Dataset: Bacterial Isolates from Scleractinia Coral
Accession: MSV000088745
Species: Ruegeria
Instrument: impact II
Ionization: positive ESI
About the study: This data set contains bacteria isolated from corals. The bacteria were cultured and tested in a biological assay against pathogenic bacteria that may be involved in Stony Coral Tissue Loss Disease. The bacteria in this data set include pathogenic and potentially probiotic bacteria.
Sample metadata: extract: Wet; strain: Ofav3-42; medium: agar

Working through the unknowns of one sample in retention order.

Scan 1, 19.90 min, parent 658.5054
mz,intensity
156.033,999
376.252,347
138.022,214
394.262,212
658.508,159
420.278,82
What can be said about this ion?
Candidate ion formulas, none certain: C37H72NO6S+ 0.35.

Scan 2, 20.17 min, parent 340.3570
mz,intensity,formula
340.357,999,C22H46NO+ (precursor)
88.075,156,C4H10NO+
102.091,112,C5H12NO+
338.342,51,
83.085,41,C6H11+
116.107,38,C6H14NO+
74.060,25,C3H8NO+
97.101,23,C7H13+
69.069,20,C5H9+
172.170,12,C10H22NO+
130.122,12,C7H16NO+
Annotation?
[M+H]+ of C22H45NO; a weak lead is Docosanamide, CCCCCCCCCCCCCCCCCCCCCC(N)=O or something close to it. Likely class: Fatty Acyls. Estimated probability 0.68.
Possible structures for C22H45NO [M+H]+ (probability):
  Docosanamide, CCCCCCCCCCCCCCCCCCCCCC(N)=O, p=68%
  not listed, p=32%

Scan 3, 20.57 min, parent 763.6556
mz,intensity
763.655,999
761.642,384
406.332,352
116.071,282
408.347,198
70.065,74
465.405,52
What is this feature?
Fragments with one fitting formula: 116.071 C5H10NO2+, 70.065 C4H8N+.
